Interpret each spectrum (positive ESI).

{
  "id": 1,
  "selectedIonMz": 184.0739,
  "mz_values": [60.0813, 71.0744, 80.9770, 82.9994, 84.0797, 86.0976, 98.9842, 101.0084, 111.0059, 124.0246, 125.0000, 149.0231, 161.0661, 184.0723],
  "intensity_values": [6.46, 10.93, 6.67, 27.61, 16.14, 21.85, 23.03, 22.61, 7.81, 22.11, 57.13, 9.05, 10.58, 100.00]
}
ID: The ion is C5H15NO4P+. This scan alone may not settle the call. Eluted at 311 s.

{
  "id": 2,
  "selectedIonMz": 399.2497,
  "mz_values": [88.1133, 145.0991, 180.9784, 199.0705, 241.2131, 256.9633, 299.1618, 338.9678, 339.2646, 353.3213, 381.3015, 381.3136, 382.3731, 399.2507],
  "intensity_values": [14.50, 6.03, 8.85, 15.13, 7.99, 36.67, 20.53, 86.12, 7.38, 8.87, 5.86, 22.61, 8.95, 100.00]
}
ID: Unassigned. Eluted at 262 s.

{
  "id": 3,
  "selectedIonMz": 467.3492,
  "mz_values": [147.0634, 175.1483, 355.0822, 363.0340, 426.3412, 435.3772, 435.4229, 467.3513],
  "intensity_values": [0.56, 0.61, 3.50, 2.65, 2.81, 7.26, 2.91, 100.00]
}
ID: Best ion formula, uncertain: C29H48NaO3+. Another ion of the same compound would help confirm this. Eluted at 276 s.

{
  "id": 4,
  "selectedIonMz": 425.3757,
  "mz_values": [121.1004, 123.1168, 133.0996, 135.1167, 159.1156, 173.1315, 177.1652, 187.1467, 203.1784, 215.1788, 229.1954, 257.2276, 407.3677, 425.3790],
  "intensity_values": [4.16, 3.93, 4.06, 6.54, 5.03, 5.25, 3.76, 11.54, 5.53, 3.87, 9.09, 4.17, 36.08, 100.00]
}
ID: Best ion formula, uncertain: C30H49O+. This scan alone may not settle the call. Eluted at 365 s.
Peak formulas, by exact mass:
121.1004 = C9H13+
123.1168 = C9H15+
135.1167 = C10H15+
159.1156 = C12H15+
173.1315 = C13H17+
187.1467 = C14H19+
203.1784 = C15H23+
215.1788 = C16H23+
229.1954 = C17H25+
257.2276 = C19H29+
407.3677 = C30H47+ (H2O lost)
425.3790 = C30H49O+ (precursor)

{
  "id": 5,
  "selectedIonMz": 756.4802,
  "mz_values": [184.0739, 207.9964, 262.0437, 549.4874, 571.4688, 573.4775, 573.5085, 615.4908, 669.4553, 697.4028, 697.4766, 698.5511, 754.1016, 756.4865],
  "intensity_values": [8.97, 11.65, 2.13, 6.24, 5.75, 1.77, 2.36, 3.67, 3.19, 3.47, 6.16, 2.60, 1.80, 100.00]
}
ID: Neutral losses: C3H9N to 697.4028. Eluted at 318 s.

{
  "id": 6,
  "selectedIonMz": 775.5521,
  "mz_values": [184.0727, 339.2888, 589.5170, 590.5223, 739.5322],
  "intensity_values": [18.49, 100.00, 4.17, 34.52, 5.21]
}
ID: Best ion formula, uncertain: C42H80O10P+. Eluted at 340 s.
Peak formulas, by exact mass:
184.0727 = C9H12O4+•
339.2888 = C21H39O3+
589.5170 = C38H69O4+

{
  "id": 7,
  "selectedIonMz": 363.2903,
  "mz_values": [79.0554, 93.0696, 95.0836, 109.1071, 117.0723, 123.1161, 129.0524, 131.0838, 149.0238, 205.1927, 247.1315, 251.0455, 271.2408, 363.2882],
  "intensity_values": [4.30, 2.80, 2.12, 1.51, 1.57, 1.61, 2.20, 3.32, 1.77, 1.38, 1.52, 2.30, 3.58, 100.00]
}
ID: By mass alone: 123.1161 C9H15+, 93.0696 C7H9+. Eluted at 304 s.

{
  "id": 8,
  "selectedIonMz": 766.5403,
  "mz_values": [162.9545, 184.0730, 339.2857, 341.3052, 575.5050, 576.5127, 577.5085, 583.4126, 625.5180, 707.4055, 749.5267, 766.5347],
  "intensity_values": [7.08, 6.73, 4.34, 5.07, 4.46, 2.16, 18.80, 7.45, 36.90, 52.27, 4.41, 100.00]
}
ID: The ion is C43H77NO8P+. Class: Glycerophospholipids. Eluted at 323 s.
Peak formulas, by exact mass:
184.0730 = C5H15NO4P+
341.3052 = C21H41O3+
583.4126 = C33H60O6P+
625.5180 = C41H69O4+
766.5347 = C43H77NO8P+ (precursor)

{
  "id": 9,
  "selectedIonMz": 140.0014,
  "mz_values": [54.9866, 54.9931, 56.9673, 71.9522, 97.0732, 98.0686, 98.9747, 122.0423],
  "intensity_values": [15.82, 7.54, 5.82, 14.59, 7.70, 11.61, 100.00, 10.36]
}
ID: Reads as inorganic or metal-containing ion. Eluted at 298 s.

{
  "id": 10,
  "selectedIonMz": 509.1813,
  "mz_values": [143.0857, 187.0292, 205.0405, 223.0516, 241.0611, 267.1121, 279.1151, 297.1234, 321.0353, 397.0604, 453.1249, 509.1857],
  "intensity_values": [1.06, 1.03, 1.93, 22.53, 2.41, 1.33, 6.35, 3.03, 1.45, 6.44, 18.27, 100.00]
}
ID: Reads as metal adduct ion. Eluted at 285 s.

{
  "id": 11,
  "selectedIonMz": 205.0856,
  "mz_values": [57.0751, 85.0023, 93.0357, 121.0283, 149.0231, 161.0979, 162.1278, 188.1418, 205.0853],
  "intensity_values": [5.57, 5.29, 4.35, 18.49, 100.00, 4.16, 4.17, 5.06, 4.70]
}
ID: Likely Monobutyl phthalate, CCCCOC(=O)c1ccccc1C(=O)O or a close isomer (C12H14O4, [M+H-H2O]+). Class: Benzene and substituted derivatives. Eluted at 299 s.
Peak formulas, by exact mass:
121.0283 = C7H5O2+ (C5H8O lost)
149.0231 = C8H5O3+ (C4H8 lost)
205.0853 = C12H13O3+ (precursor)
Candidates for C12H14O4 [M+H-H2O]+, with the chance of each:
Monobutyl phthalate, CCCCOC(=O)c1ccccc1C(=O)O, p=0.38
none of these, p=0.62

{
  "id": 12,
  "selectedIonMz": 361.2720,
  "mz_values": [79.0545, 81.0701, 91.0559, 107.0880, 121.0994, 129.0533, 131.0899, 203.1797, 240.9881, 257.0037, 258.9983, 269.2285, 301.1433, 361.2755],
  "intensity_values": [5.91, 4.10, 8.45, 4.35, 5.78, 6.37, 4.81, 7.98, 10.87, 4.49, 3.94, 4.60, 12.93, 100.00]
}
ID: Best ion formula, uncertain: C23H37O3+. This scan alone may not settle the call. Eluted at 309 s.

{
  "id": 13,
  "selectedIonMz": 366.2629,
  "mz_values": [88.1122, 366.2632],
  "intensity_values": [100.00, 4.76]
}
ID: Best ion formula, uncertain: C21H36NO4+. This scan alone may not settle the call. Eluted at 299 s.
Peak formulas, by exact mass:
88.1122 = C5H14N+
366.2632 = C21H36NO4+ (precursor)

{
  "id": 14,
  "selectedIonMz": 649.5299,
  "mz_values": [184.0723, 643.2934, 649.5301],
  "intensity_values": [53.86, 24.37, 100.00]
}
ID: C35H74N2O6P+; most likely C35H73N2O6P as [M+H]+. No structure assigned. This scan alone may not settle the call. Eluted at 281 s.
Peak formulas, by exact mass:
184.0723 = C5H15NO4P+
649.5301 = C35H74N2O6P+ (precursor)

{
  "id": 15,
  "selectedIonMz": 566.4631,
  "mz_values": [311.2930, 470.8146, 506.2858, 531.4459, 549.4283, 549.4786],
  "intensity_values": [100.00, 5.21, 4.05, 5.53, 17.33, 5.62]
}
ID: Best ion formula, uncertain: C30H64NO8+. This scan alone may not settle the call. Eluted at 230 s.
Peak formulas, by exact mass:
311.2930 = C20H39O2+

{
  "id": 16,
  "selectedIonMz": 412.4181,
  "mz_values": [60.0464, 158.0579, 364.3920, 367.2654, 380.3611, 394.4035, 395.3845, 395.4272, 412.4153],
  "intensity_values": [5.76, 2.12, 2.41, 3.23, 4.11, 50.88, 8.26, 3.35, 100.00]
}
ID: Tentative formulas, best first: C26H54NO2+ (score 0.74, explains 37%). Top candidate: [M+H]+ of C26H53NO2. If C26H54NO2+: assigned ions: 394.4035 C26H52NO+, 364.3920 C25H50N+. Eluted at 307 s.

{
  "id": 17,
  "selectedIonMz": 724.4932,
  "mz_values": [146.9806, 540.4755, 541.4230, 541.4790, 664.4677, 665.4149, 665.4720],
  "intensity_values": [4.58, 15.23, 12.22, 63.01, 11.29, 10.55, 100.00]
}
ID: Best ion formula, uncertain: C38H72NNaO8P+. Eluted at 318 s.
Peak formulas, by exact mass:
146.9806 = C2H5NaO4P+
541.4790 = C33H65O5+
664.4677 = C36H68NNaO6P+ (C2H4O2 lost)
665.4149 = C35H63NaO8P+ (C3H9N lost)

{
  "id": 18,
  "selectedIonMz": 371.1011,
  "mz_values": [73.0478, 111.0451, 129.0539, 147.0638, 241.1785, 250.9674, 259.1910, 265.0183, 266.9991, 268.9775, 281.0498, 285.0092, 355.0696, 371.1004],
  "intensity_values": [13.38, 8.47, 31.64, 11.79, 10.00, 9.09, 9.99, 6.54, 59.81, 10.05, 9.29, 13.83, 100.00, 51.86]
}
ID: Reads as siloxane background ion. Eluted at 264 s.

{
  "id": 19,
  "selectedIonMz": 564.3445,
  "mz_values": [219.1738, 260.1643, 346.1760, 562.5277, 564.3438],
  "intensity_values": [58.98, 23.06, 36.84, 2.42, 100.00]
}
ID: Tentative formulas, best first: C33H46N3O5+ (score 0.15, explains 85%). Eluted at 317 s.

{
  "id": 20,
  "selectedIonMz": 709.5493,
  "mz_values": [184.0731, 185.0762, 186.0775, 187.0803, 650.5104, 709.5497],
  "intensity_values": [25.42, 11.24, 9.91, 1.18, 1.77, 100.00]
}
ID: Tentative formulas, best first: C37H78N2O8P+ (score 0.31, explains 88%). Eluted at 361 s.

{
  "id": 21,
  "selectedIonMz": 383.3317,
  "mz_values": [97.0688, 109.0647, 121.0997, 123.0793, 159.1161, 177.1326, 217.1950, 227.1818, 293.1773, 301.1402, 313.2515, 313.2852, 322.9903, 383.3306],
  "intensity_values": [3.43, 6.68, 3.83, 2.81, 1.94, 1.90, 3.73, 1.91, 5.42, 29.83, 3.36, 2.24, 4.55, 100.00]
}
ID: Best ion formula, uncertain: C27H43O+. Eluted at 312 s.

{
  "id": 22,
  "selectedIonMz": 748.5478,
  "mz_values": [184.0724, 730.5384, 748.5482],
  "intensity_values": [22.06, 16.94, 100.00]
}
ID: Not annotated. Eluted at 264 s.

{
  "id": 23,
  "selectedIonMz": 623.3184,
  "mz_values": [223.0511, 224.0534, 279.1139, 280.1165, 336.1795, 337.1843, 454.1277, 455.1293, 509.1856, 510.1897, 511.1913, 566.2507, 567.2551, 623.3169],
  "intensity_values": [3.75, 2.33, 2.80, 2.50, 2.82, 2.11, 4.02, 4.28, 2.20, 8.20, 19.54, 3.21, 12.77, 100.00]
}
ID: Best ion formula, uncertain: C33H51O7P2+. What was isolated is the M+2 isotope of that ion. Eluted at 281 s.

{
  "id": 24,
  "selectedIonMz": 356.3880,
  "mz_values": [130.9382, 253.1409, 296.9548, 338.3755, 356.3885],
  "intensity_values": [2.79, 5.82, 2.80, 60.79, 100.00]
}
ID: Best ion formula, uncertain: C23H50NO+. The call may need more than this one scan. Eluted at 314 s.

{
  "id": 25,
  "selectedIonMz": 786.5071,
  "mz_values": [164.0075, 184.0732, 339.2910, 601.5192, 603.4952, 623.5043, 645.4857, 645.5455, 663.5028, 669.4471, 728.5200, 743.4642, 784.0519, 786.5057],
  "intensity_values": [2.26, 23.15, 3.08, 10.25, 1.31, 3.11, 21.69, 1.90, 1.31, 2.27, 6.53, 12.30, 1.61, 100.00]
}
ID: Best ion formula, uncertain: C43H74NNaO8P+. Class: Glycerophospholipids. This scan alone may not settle the call. Eluted at 363 s.
Peak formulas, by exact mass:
164.0075 = C2H8NNaO4P+
623.5043 = C41H67O4+
743.4642 = C41H69NaO8P+ (C2H5N lost)
786.5057 = C43H74NNaO8P+ (precursor)

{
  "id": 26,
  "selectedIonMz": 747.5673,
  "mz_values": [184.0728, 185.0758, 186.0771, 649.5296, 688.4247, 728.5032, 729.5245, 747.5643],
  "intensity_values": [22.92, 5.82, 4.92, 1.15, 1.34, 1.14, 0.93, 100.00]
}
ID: Tentative formulas, best first: C40H80N2O8P+ (score 0.12, explains 65%). Eluted at 363 s.

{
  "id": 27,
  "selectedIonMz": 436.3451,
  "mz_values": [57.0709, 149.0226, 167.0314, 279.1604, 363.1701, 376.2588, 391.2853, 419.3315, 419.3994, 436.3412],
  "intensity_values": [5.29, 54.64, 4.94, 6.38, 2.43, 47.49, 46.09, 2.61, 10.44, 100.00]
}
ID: C26H46NO4+; most likely C26H42O4 as [M+NH4]+. No structure assigned. This scan alone may not settle the call. Eluted at 304 s.
Peak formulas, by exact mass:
149.0226 = C8H5O3+
279.1604 = C16H23O4+
376.2588 = C23H36O4+•
391.2853 = C24H39O4+ (C2H7N lost)
436.3412 = C26H46NO4+ (precursor)

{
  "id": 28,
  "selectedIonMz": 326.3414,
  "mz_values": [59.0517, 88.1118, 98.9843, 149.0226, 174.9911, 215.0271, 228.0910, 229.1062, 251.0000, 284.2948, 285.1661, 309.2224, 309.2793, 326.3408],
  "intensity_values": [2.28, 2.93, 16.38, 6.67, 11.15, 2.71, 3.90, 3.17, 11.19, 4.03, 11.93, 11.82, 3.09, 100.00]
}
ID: Neutral losses: C3H6 to 284.2948. By mass alone: 88.1118 C5H14N+. Eluted at 263 s.

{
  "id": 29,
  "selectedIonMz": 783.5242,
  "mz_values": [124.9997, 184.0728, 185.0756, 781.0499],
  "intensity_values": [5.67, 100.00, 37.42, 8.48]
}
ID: Probably PC 34:6;O, C42H72NO9P, as [M+NH4]+. Eluted at 376 s.
Peak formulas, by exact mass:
124.9997 = C2H6O4P+
184.0728 = C5H15NO4P+

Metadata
Run type: pooled QC
Method: QTOF positive mode
Title: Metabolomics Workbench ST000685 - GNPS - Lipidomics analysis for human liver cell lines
